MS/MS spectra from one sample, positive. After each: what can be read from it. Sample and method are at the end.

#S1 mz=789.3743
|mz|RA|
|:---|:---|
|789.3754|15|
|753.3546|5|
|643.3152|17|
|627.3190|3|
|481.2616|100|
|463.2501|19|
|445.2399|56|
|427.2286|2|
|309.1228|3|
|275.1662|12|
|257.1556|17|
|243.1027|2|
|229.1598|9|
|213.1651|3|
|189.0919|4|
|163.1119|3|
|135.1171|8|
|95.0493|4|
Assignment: Neutral losses: C6H10O4 to 643.3152. By mass alone: 135.1171 C10H15+.

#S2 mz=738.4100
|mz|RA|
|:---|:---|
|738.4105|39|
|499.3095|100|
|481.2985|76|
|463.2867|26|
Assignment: Tentative composition C38H60NO13+.

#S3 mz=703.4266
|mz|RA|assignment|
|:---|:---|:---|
|703.4304|47|C36H63O13+ (precursor)|
|541.3761|100|C30H53O8+|
|523.3654|33|C30H51O7+|
|505.3542|34|C30H49O6+|
|487.3423|40||
|469.3334|16||
|381.2650|20|C22H37O5+|
|363.2538|35|C22H35O4+|
|345.2462|31||
|327.2333|17|C22H31O2+|
|319.2288|14|C20H31O3+|
|243.1591|13|C13H23O4+|
|227.1657|11|C13H23O3+|
|225.1493|8|C13H21O3+|
|221.1537|15|C14H21O2+|
|203.1434|13|C14H19O+|
|185.1320|8|C14H17+|
|159.1162|12|C12H15+|
Assignment: Tentative composition C36H63O13+.

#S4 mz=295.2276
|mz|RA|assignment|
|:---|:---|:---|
|295.2294|41|C18H31O3+ (precursor)|
|277.2165|100|C18H29O2+ (H2O lost)|
|55.0547|40|C4H7+|
Assignment: Likely formula C18H30O3 ([M+H]+, ion C18H31O3+). This scan alone may not settle the call.
Ranked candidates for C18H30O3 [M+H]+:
  19% [(Z)-hex-3-enyl] 2-(3-oxo-2-pentylcyclopentyl)acetate, CCC=CCCOC(=O)CC1CCC(=O)C1CCCCC
  81% not listed

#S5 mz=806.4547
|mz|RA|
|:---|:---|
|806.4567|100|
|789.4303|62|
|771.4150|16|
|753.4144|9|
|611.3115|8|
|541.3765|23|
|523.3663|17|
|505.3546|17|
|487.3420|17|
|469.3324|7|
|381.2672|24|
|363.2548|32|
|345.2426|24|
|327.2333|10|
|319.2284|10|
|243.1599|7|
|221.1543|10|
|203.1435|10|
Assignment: Neutral losses: NH3 to 789.4303, H2O + NH3 to 771.4150.

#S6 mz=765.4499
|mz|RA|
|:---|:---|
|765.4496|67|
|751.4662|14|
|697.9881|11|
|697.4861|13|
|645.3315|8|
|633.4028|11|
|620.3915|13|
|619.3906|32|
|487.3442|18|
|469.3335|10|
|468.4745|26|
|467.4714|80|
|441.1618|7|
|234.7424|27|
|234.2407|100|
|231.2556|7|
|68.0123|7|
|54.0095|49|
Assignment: Neutral losses: C6H10O4 to 619.3906.

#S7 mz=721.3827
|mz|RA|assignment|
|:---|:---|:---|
|721.3823|48|C38H57O13+ (precursor)|
|675.2672|4||
|618.3360|4||
|576.7863|4||
|574.8112|3||
|574.3094|7||
|561.3342|4||
|560.3318|17||
|559.3282|48|C32H47O8+|
|552.2981|5||
|501.3128|7||
|500.3098|32||
|499.3072|100|C30H43O6+|
|482.2990|6||
|481.2959|18|C30H41O5+|
|463.2848|5|C30H39O4+|
|68.0120|6||
|54.0092|46||
Assignment: Likely formula C38H56O13 ([M+H]+, ion C38H57O13+).
Ranked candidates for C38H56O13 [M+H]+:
  15% Cucurbitacin B 2-O-beta-D-glucoside, CC(=O)OC(C)(C)C=CC(=O)C(C)(O)C1C(O)CC2(C)C3CC=C4C(CC(OC5OC(CO)C(O)C(O)C5O)C(=O)C4(C)C)C3(C)C(=O)CC12C
  13% 25-Acetylbryoamarid, CC(=O)OC(C)(C)CCC(=O)C(C)(O)C1C(O)CC2(C)C3CC=C4C(C=C(OC5OC(CO)C(O)C(O)C5O)C(=O)C4(C)C)C3(C)C(=O)CC12C
  6% CC(=O)OC(C)(C)CCC(=O)C(C)(O)C1C(OC2OC(CO)C(O)C(O)C2O)CC2(C)C3CC=C4C(C=C(O)C(=O)C4(C)C)C3(C)C(=O)CC12C
  4% CC(=O)OC(C)(C)C=CC(=O)C(C)(O)C1C(OC2OC(CO)C(O)C(O)C2O)CC2(C)C3CC=C4C(CC(O)C(=O)C4(C)C)C3(C)C(=O)CC12C
  62% not listed

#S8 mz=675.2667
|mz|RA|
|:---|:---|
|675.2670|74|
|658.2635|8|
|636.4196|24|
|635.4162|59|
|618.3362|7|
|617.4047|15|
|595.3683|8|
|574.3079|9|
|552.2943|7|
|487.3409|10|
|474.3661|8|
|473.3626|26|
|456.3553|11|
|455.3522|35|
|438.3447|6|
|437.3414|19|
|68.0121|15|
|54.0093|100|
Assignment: Tentative composition C35H39N4O10+. This scan alone may not settle the call. Some main peaks are unassigned, so the spectrum may be mixed.

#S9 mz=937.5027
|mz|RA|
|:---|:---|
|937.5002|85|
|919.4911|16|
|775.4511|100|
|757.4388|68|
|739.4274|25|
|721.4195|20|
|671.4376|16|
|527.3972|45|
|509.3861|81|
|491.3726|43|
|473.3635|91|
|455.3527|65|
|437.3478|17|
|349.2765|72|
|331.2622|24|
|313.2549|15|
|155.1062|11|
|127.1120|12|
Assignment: Neutral losses: H2O to 919.4911, C6H10O5 to 775.4511, C6H12O6 to 757.4388. By mass alone: 127.1120 C8H15O+.

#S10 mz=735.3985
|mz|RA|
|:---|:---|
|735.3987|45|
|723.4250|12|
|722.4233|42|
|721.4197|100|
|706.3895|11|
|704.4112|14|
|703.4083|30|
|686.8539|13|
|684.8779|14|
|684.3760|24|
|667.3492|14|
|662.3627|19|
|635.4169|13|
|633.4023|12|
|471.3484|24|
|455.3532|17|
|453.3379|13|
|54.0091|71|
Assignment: Tentative composition C39H59O13+. This scan alone may not settle the call.

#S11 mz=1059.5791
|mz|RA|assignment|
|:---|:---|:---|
|1059.5721|40|C53H87O21+ (precursor)|
|439.3596|100|C30H47O2+|
|309.1201|59|C12H21O9+|
|279.1084|38|C11H19O8+|
Assignment: Tentative composition C53H87O21+. Class: Prenol lipids.
Ranked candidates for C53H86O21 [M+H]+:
  13% Pulchinenoside E2, CC1OC(OC2C(OC3CCC4(C)C(CCC5(C)C4CC=C4C6CC(C)(C)CCC6(C(=O)O)CCC45C)C3(C)C)OCC(O)C2O)C(O)C(OC2OC(CO)C(OC3OC(CO)C(O)C(O)C3O)C(O)C2O)C1O
  7% CC1OC(OC2C(OC3C(OC4CCC5(C)C(CCC6(C)C5CC=C5C7CC(C)(C)CCC7(C(=O)OC7OC(CO)C(O)C(O)C7O)CCC56C)C4(C)C)OCC(O)C3O)OC(CO)C(O)C2O)C(O)C(O)C1O
  5% CC1OC(OC2C(O)COC(OC3CCC4(C)C(CCC5(C)C4CC=C4C6CC(C)(C)CCC6(C(=O)O)CCC45C)C3(C)C)C2O)C(O)C(OC2OC(CO)C(OC3OC(CO)C(O)C(O)C3O)C(O)C2O)C1O
  75% not listed

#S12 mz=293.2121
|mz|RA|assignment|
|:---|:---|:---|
|293.2121|24|C18H29O3+ (precursor)|
|275.2015|18|C18H27O2+ (H2O lost)|
|227.1757|4||
|213.1488|6|C12H21O3+ (C6H8 lost)|
|195.1381|9|C12H19O2+ (C6H10O lost)|
|68.0120|15||
|54.0092|100||
Assignment: The ion is C18H29O3+. This scan alone may not settle the call.

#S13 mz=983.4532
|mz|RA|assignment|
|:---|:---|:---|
|983.4488|100|C48H71O21+ (precursor)|
|965.4427|8|C48H69O20+ (H2O lost)|
|735.3964|56|C39H59O13+|
|717.3861|28|C39H57O12+|
|699.3755|11|C39H55O11+|
|577.3530|6|C36H49O6+|
|497.1151|9|C18H25O16+|
|487.3423|11|C30H47O5+|
|479.1029|12|C18H23O15+|
|469.3317|35|C30H45O4+|
|461.0932|7|C18H21O14+|
|451.3205|13|C30H43O3+|
|441.3363|22|C29H45O3+|
|423.3261|18|C29H43O2+|
|407.3305|6|C29H43O+|
|405.3154|8|C29H41O+|
|231.0502|8|C9H11O7+|
|127.0387|9|C6H7O3+|
Assignment: Tentative composition C48H71O21+.

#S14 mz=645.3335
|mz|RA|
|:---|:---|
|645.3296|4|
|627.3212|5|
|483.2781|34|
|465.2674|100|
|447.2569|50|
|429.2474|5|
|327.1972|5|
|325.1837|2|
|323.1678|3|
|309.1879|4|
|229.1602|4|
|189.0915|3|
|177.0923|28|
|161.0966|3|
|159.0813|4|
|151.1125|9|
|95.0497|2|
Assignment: Neutral losses: C6H10O5 to 483.2781, C6H12O6 to 465.2674. By mass alone: 151.1125 C10H15O+.

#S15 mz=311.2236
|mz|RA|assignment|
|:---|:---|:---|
|311.2237|11|C18H31O4+ (precursor)|
|307.1926|4||
|296.2321|4||
|295.2286|18||
|294.2163|5||
|293.2129|23|C18H29O3+ (H2O lost)|
|277.2174|6||
|275.2021|14|C18H27O2+ (2 H2O lost)|
|213.1498|11|C12H21O3+ (C6H10O lost)|
|195.1389|14|C12H19O2+|
|173.1182|7|C9H17O3+|
|155.1072|4|C9H15O2+|
|68.0126|14||
|54.0098|100||
Assignment: Tentative composition C18H31O4+. This scan alone may not settle the call.

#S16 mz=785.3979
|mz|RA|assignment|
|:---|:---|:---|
|785.4011|99|C39H61O16+ (precursor)|
|623.3464|37|C33H51O11+|
|461.2917|100|C27H41O6+|
|443.2811|79|C27H39O5+|
|369.2441|13|C24H33O3+|
|351.2334|18|C24H31O2+|
Assignment: Tentative composition C39H61O16+. Class: Steroids and steroid derivatives.

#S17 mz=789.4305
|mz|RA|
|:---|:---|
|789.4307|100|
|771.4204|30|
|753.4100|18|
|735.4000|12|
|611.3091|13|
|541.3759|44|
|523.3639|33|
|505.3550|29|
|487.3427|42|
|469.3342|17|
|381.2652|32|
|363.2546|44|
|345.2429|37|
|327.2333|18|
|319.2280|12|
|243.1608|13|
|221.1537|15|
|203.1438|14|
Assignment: Neutral losses: H2O to 771.4204, 2 H2O to 753.4100, 3 H2O to 735.4000.

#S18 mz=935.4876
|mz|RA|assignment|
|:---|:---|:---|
|935.4891|89|C45H75O20+ (precursor)|
|917.4639|12||
|773.4370|100|C39H65O15+|
|755.4266|37||
|737.4180|20|C32H65O18+|
|595.3176|8|C24H51O16+|
|525.3809|57|C30H53O7+|
|507.3691|52|C30H51O6+|
|489.3603|41|C30H49O5+|
|471.3494|43|C30H47O4+|
|453.3365|19|C30H45O3+|
|365.2697|16|C22H37O4+|
|347.2590|74|C22H35O3+|
|329.2495|28|C22H33O2+|
|311.2388|9|C22H31O+|
|159.1156|11||
|155.1072|11|C9H15O2+|
|127.1117|8|C8H15O+|
Assignment: Tentative composition C45H75O20+.

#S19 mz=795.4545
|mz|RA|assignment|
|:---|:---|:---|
|633.4000|63|C36H57O9+|
|597.3785|66|C36H53O7+|
|453.3387|100|C30H45O3+|
Assignment: The ion is C42H67O14+. Class: Prenol lipids.
Ranked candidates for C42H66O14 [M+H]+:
  7% CC1(C(=O)O)CCC2(C)CCC3(C)C(=CC(=O)C4C5(C)CCC(OC6OC(CO)C(O)C(OC7OC(CO)C(O)C(O)C7O)C6O)C(C)(C)C5CCC43C)C2C1
  5% CC1(C(=O)O)CCC2(C)CCC3(C)C(=CC(=O)C4C5(C)CCC(OC6OC(CO)C(O)C(O)C6OC6OC(CO)C(O)C(O)C6O)C(C)(C)C5CCC43C)C2C1
  3% CC1(C(=O)OC2OC(CO)C(O)C(O)C2O)CCC2(C)CCC3(C)C(=CC(=O)C4C5(C)CCC(OC6OC(CO)C(O)C(O)C6O)C(C)(C)C5CCC43C)C2C1
  85% not listed

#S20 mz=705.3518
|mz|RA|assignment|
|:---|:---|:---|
|705.3531|3|C37H53O13+ (precursor)|
|645.3307|25|C35H49O11+ (C2H4O2 lost)|
|627.3198|6|C35H47O10+ (C2H6O3 lost)|
|483.2784|100|C22H43O11+|
|465.2660|86|C29H37O5+|
|447.2557|39|C29H35O4+|
|429.2449|3||
|327.1968|4|C21H27O3+|
|323.1661|3||
|309.1861|4||
|229.1583|4|C16H21O+|
|205.1229|2||
|189.0921|3||
|177.0921|45|C11H13O2+|
|161.0967|3||
|159.0813|4|C11H11O+|
|151.1120|8|C10H15O+|
|95.0495|3||
Assignment: Likely formula C37H52O13 ([M+H]+, ion C37H53O13+). Class: Steroids and steroid derivatives.
Ranked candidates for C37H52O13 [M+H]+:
  7% CC(=O)OC(C)(C)C=CC(=O)C(C)(O)C1C(O)CC2(C)C3CC=C4C(C=C(OC5OC(CO)C(O)C(O)C5O)C(=O)C4(C)C)C3C(=O)CC12C
  3% CC(=O)OC(C)(C)C=CC(=O)C(C)(O)C1C(O)CC2(C)C3CCc4c(cc(OC5OC(CO)C(O)C(O)C5O)c(O)c4C)C3(C)C(=O)CC12C
  90% not listed

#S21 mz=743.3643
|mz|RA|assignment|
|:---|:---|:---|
|743.3649|100|C38H56NaO13+ (precursor)|
|683.3444|74||
|351.1426|6|C16H24NaO7+|
Assignment: Likely Cucurbitacin B 2-O-beta-D-glucoside, CC(=O)OC(C)(C)C=CC(=O)C(C)(O)C1C(O)CC2(C)C3CC=C4C(CC(OC5OC(CO)C(O)C(O)C5O)C(=O)C4(C)C)C3(C)C(=O)CC12C or a close isomer (C38H56O13, [M+Na]+). Class: Steroids and steroid derivatives.
Ranked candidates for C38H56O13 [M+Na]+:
  49% Cucurbitacin B 2-O-beta-D-glucoside, CC(=O)OC(C)(C)C=CC(=O)C(C)(O)C1C(O)CC2(C)C3CC=C4C(CC(OC5OC(CO)C(O)C(O)C5O)C(=O)C4(C)C)C3(C)C(=O)CC12C
  5% CC(=O)OC(C)(C)C=CC(=O)C(C)(O)C1C(OC2OC(CO)C(O)C(O)C2O)CC2(C)C3CC=C4C(CC(O)C(=O)C4(C)C)C3(C)C(=O)CC12C
  5% CC(=O)OC(C)(C)C=CC(=O)C(C)(O)C1C(O)CC2(C)C3CC=C4C(CC5OC6OC(CO)C(O)C(O)C6OC5(O)C4(C)C)C3(C)C(=O)CC12C
  41% not listed

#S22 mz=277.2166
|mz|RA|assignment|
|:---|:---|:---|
|277.2167|19|C18H29O2+ (precursor)|
|275.2009|7||
|214.1524|4||
|213.1493|31||
|196.1414|5||
|195.1385|42|C12H19O2+ (C6H10 lost)|
|177.1275|5|C12H17O+|
|159.1167|4||
|149.1327|9|C11H17+|
|68.0120|14||
|54.0092|100||
Assignment: Tentative composition C18H29O2+. This ion alone may not settle the call.

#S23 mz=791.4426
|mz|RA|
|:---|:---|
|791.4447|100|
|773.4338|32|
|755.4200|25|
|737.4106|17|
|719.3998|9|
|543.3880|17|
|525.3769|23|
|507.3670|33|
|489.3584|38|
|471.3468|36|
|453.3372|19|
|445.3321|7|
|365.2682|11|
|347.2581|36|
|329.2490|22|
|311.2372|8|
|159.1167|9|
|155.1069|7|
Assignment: Neutral losses: H2O to 773.4338, 2 H2O to 755.4200, 3 H2O to 737.4106. By mass alone: 159.1167 C12H15+, 155.1069 C9H15O2+.

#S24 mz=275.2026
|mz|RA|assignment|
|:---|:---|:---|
|275.2026|18|C18H27O2+ (precursor)|
|213.1499|10||
|195.1391|12|C12H19O2+ (C6H8 lost)|
|68.0125|14||
|54.0097|100||
Assignment: The ion is C18H27O2+. This scan alone may not settle the call.

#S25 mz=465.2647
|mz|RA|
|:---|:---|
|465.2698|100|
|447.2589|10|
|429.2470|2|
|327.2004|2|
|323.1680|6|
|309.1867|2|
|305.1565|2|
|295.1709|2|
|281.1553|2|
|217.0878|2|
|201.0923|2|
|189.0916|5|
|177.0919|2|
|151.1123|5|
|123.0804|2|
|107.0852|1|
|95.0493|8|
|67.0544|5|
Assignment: By mass alone: 151.1123 C10H15O+, 107.0852 C8H11+, 95.0493 C6H7O+, 67.0544 C5H7+.
